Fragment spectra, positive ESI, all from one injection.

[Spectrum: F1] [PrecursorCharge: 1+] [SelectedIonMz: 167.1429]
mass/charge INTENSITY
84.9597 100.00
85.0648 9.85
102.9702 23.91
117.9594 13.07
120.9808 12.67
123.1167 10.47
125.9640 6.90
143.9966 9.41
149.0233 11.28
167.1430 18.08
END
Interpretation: C11H19O+; most likely C11H18O as [M+H]+. No structure assigned. Much of the strong signal is not assigned to this ion. Elutes at 137 s.

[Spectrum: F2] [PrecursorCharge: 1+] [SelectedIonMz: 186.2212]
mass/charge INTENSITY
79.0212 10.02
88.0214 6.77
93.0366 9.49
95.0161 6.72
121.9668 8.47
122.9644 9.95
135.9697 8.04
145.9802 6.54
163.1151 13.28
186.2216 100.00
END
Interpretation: Best ion formula, uncertain: C12H28N+. Elutes at 138 s.

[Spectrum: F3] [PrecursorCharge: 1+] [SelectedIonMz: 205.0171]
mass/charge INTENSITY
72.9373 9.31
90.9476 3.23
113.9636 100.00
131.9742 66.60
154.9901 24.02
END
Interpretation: Reads as inorganic or metal-containing ion. Confidence 0.80. Elutes at 139 s.

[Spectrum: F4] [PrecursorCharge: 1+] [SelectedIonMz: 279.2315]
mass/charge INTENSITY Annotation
57.0702 13.21 C4H9+
67.0545 14.07 C5H7+
81.0700 24.91 C6H9+
95.0855 26.23 C7H11+
109.1012 17.97 C8H13+
113.0962 14.37 C7H13O+
123.1168 11.43 C9H15+
149.0232 100.00
219.0571 27.10
279.2307 33.72 C18H31O2+ precursor
END
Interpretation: The ion is C18H31O2+. Likely class: Fatty Acyls. Confidence 1.00. Elutes at 140 s.

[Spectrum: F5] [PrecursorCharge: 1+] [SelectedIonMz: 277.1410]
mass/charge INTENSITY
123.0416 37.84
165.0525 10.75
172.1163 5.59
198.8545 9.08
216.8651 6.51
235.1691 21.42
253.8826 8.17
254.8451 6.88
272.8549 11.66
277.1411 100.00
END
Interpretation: The ion is C14H22NaO4+. Another ion of the same compound would help confirm this. Elutes at 140 s.

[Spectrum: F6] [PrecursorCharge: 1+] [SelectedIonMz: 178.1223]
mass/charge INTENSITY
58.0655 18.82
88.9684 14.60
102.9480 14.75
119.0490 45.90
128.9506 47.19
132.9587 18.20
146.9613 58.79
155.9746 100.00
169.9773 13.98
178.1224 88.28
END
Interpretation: Best ion formula, uncertain: C11H16NO+. Much of the strong signal is not assigned to this ion. Elutes at 141 s.

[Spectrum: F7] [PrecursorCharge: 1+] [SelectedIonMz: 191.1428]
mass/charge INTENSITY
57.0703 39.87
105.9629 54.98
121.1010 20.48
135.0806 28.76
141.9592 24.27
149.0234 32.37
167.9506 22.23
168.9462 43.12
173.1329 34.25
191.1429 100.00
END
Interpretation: The ion is C13H19O+. Elutes at 142 s.

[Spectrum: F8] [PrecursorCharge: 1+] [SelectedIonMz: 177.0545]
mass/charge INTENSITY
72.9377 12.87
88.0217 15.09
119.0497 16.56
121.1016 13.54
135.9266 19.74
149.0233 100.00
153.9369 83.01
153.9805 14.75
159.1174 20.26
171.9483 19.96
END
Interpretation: Best ion formula, uncertain: C10H9O3+. Much of the strong signal is not assigned to this ion. Elutes at 144 s.

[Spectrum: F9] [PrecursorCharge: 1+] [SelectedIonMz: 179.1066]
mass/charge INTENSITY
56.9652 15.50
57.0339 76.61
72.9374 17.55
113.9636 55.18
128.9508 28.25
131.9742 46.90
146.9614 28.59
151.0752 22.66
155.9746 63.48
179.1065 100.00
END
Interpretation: C11H15O2+; most likely C11H14O2 as [M+H]+. No structure assigned. Much of the strong signal is not assigned to this ion. Elutes at 145 s.

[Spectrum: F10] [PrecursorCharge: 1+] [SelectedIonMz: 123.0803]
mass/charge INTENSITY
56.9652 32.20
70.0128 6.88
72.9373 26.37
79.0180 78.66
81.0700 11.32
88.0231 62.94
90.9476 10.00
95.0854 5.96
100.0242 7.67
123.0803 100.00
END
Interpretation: C8H11O+; most likely C8H10O as [M+H]+. No structure assigned. Elutes at 146 s.

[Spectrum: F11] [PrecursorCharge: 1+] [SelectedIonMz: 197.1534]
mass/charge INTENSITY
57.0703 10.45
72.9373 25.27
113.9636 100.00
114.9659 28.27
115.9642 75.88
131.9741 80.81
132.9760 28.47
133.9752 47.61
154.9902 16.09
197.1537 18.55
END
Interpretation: Reads as inorganic or metal-containing ion. Confidence 0.80. Elutes at 147 s.

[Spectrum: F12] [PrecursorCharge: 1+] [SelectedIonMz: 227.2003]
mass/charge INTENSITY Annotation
69.0701 27.44 C5H9+
95.0855 35.62 C7H11+
109.1010 39.45 C8H13+
121.1009 19.45 C9H13+
123.1166 19.48 C9H15+
135.1170 18.49
149.1326 16.71 C11H17+
151.1483 29.88 C11H19+
186.1851 100.00
191.1794 31.30 C14H23+
END
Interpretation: C14H27O2+; most likely C14H26O2 as [M+H]+. No structure assigned. Confidence 0.93. Elutes at 148 s.

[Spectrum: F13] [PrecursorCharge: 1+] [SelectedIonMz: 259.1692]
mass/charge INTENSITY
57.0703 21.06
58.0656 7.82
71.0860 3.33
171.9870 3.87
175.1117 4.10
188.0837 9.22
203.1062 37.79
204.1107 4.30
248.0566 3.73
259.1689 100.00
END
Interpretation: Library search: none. Formula: undetermined. Mass differences fit C4H8 to 203.1062. Low-mass fragments fit 57.0703 C4H9+. Elutes at 149 s.

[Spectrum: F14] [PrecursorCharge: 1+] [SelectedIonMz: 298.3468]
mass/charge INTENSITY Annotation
57.0703 8.25 C4H9+
71.0857 8.25 C5H11+
91.0794 3.02
109.1011 4.17
186.2217 16.61 C12H28N+
200.9909 3.95
233.9283 3.54
242.0044 3.37
282.2805 5.73
298.3466 100.00 C20H44N+ precursor
END
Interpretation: Best ion formula, uncertain: C20H44N+. Confidence 0.89. Elutes at 150 s.

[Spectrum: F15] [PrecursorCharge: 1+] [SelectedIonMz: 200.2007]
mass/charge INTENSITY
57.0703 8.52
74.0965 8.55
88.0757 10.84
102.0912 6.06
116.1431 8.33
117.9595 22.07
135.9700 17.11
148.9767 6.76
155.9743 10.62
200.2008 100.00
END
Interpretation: C12H26NO+; most likely C12H25NO as [M+H]+. No structure assigned. Elutes at 150 s.

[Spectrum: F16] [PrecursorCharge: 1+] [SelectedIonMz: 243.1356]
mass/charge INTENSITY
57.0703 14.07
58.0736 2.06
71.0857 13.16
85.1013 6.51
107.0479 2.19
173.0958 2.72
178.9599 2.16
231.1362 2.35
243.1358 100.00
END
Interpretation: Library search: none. Formula: undetermined. Low-mass fragments fit 85.1013 C6H13+, 71.0857 C5H11+, 57.0703 C4H9+. Elutes at 152 s.

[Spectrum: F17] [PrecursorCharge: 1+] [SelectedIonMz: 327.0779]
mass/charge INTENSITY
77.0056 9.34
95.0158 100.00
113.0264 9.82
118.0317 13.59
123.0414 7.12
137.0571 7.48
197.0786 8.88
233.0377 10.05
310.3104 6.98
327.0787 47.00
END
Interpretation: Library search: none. Formula: undetermined. Elutes at 153 s.

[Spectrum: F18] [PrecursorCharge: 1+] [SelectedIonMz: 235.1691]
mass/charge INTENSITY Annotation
57.0703 21.45 C4H9+ (*C(C)(C)C)
95.0854 1.62 C7H11+
109.1011 1.08
123.0439 1.66 C7H7O2+
179.1065 28.03 C11H15O2+ (*c1cc(C=O)cc(C(C)(C)C)c1O)
180.1098 1.10
193.9299 1.38
211.9402 2.46
217.1949 1.22
235.1692 100.00 C15H23O2+ precursor
END
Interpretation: [M+H]+ of C15H22O2, probably 3,5-Ditert-butyl-4-hydroxybenzaldehyde, CC(C)(C)c1cc(C=O)cc(C(C)(C)C)c1O. Confidence 0.86. Elutes at 153 s.
Chance of each structure for C15H22O2 [M+H]+: 3,5-Ditert-butyl-4-hydroxybenzaldehyde, CC(C)(C)c1cc(C=O)cc(C(C)(C)C)c1O: 0.86; 3,5-Di-tert-butylsalicylaldehyde, CC(C)(C)c1cc(C=O)c(O)c(C(C)(C)C)c1: 0.06; something else: 0.08

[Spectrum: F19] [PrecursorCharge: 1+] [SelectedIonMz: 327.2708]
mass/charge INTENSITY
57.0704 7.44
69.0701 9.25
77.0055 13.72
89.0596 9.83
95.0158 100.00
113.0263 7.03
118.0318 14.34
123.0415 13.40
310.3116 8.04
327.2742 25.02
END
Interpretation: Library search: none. Formula: undetermined. Low-mass fragments fit 89.0596 C4H9O2+, 69.0701 C5H9+. Elutes at 153 s.

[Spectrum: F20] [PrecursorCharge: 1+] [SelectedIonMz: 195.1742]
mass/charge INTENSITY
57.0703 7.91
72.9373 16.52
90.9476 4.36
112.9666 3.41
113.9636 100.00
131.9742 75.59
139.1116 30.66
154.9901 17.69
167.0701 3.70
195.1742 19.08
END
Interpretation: Best ion formula, uncertain: C13H23O+. The call may need more than this one scan. Much of the strong signal is not assigned to this ion. Elutes at 153 s.

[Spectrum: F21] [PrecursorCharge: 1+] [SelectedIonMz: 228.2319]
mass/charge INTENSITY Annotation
57.0703 8.35 C4H9+
60.0812 3.86 C3H10N+
69.0701 5.91 C5H9+
83.0855 4.48 C6H11+
95.0855 7.77 C7H11+
111.1167 3.97 C8H15+
116.1070 5.02 C6H14NO+
186.1845 7.07 C11H24NO+
211.1263 16.17
228.2322 100.00 C14H30NO+ precursor
END
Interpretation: C14H30NO+; most likely C14H29NO as [M+H]+. No structure assigned. Likely class: Fatty Acyls. Confidence 0.91. Elutes at 154 s.
Chance of each structure for C14H29NO [M+H]+: Tetradecanamide, CCCCCCCCCCCCCC(N)=O: 0.30; NN-Dimethyllauramide, CCCCCCCCCCCC(=O)N(C)C: 0.04; something else: 0.66

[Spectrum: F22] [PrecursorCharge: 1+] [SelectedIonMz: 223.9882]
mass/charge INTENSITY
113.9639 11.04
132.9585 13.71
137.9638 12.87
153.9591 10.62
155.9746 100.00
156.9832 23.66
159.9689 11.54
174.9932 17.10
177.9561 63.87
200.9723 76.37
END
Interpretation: Reads as inorganic or metal-containing ion. Confidence 0.80. Elutes at 156 s.

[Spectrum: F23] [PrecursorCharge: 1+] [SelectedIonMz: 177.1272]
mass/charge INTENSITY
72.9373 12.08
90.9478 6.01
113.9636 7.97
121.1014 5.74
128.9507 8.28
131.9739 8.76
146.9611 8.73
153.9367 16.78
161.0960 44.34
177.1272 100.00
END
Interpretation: The ion is C12H17O+. Elutes at 157 s.

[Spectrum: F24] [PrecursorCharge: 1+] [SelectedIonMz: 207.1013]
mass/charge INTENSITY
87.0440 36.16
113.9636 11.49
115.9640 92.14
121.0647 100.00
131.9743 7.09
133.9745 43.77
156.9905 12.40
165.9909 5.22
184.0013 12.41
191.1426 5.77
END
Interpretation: Best ion formula, uncertain: C12H15O3+. Much of the strong signal is not assigned to this ion. Elutes at 158 s.

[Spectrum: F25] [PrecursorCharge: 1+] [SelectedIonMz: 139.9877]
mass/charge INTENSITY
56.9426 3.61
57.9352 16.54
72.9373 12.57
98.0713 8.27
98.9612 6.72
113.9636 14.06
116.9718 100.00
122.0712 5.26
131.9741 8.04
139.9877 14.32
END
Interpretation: Reads as inorganic or metal-containing ion. Confidence 0.80. Elutes at 158 s.

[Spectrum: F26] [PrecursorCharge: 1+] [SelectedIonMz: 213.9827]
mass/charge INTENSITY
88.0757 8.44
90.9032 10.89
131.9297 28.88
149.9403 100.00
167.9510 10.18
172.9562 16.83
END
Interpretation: Reads as inorganic or metal-containing ion. Confidence 0.80. Elutes at 159 s.

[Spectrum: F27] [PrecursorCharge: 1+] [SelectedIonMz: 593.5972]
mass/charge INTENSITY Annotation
309.3261 33.50 C20H41N2+
310.3098 100.00 C20H40NO+
311.3123 10.76
327.3366 20.20 C20H43N2O+
436.7686 3.12
593.5980 3.33 C38H77N2O2+ precursor
END
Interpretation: Tentatively CCCCCCCCCCCCCCCCCC(=O)NCCNC(=O)CCCCCCCCCCCCCCCCC or a related isomer (C38H76N2O2, [M+H]+). Likely class: Fatty Acyls. Confidence 0.52. Elutes at 160 s.
Chance of each structure for C38H76N2O2 [M+H]+: CCCCCCCCCCCCCCCCCC(=O)NCCNC(=O)CCCCCCCCCCCCCCCCC: 0.44; something else: 0.56

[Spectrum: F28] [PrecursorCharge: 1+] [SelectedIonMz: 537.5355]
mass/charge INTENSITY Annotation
81.1072 3.00
281.2947 29.25 C18H37N2+
282.2789 100.00 C18H36NO+
283.2807 8.17
299.3051 18.59 C18H39N2O+
END
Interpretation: Tentatively N-[2-(hexadecanoylamino)ethyl]hexadecanamide, CCCCCCCCCCCCCCCC(=O)NCCNC(=O)CCCCCCCCCCCCCCC or a related isomer (C34H68N2O2, [M+H]+). Likely class: Fatty Acyls. Confidence 0.68. Elutes at 160 s.
Chance of each structure for C34H68N2O2 [M+H]+: N-[2-(hexadecanoylamino)ethyl]hexadecanamide, CCCCCCCCCCCCCCCC(=O)NCCNC(=O)CCCCCCCCCCCCCCC: 0.68; something else: 0.32

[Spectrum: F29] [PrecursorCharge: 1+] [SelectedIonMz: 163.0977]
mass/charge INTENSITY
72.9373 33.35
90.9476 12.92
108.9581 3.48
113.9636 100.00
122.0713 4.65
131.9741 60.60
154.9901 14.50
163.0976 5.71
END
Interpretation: Best ion formula, uncertain: C8H11N4+. The call may need more than this one scan. Much of the strong signal is not assigned to this ion. Elutes at 160 s.

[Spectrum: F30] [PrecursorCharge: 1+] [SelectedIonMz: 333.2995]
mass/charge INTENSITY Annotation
57.0703 91.94 C4H9+
71.0857 81.01 C5H11+
81.0701 8.97 C6H9+
85.1011 58.45 C6H13+
89.0597 100.00
95.0858 12.83 C7H11+
109.1013 23.58 C8H13+
133.0858 16.96
151.0966 44.68 C6H15O4+
173.0109 10.71
END
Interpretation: Tentatively 2-[2-(2-tridecoxyethoxy)ethoxy]ethanol, CCCCCCCCCCCCCOCCOCCOCCO or a related isomer (C19H40O4, [M+H]+). Likely class: Organooxygen compounds. Confidence 0.63. Elutes at 162 s.
Chance of each structure for C19H40O4 [M+H]+: 2-[2-(2-tridecoxyethoxy)ethoxy]ethanol, CCCCCCCCCCCCCOCCOCCOCCO: 0.63; 2-[2-[2-(11-methyldodecoxy)ethoxy]ethoxy]ethanol, CC(C)CCCCCCCCCCOCCOCCOCCO: 0.04; something else: 0.33

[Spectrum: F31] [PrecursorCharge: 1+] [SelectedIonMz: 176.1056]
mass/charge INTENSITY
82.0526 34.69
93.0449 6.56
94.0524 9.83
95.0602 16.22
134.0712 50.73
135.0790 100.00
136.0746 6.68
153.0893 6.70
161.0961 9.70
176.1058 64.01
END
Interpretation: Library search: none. Formula: undetermined. Low-mass fragments fit 134.0712 C7H8N3+. Elutes at 163 s.

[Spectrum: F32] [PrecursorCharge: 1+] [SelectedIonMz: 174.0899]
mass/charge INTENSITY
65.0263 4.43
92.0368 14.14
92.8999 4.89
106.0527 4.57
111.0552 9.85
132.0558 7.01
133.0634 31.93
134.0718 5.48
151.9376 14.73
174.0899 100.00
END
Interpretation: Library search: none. Formula: undetermined. Low-mass fragments fit 132.0558 C7H6N3+. Elutes at 163 s.

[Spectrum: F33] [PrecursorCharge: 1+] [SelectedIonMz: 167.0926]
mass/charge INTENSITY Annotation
115.9640 6.59
116.9719 5.50
117.9594 12.77
124.0870 15.38 C6H10N3+
125.0821 100.00 C5H9N4+
125.9722 4.64
135.9700 4.35
149.0233 10.56
150.1025 6.12
167.0925 11.38 C7H11N4O+ precursor
END
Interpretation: Best ion formula, uncertain: C7H11N4O+. Confidence 0.62. Elutes at 163 s.
Chance of each structure for C7H10N4O [M+H]+: CC(=O)Nc1nc(C)nc(C)n1 (in silico): 0.09; CC(=O)Nc1nnc(C)c(C)n1 (in silico): 0.05; something else: 0.86

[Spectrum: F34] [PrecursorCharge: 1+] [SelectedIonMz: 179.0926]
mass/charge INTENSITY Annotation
55.9348 6.39
72.9373 10.54
95.0603 23.69 C5H7N2+
113.9636 32.30
128.9506 15.49
131.9741 24.52
137.0820 100.00 C6H9N4+
146.9612 19.86
154.9902 6.49
179.0926 14.78 C8H11N4O+ precursor
END
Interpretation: Best ion formula, uncertain: C8H11N4O+. Confidence 0.78. Elutes at 164 s.

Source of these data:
Mass spectrometer: Q Exactive
Run details: run type: blank; method: positive mode, C18 column, Q Exactive
Study: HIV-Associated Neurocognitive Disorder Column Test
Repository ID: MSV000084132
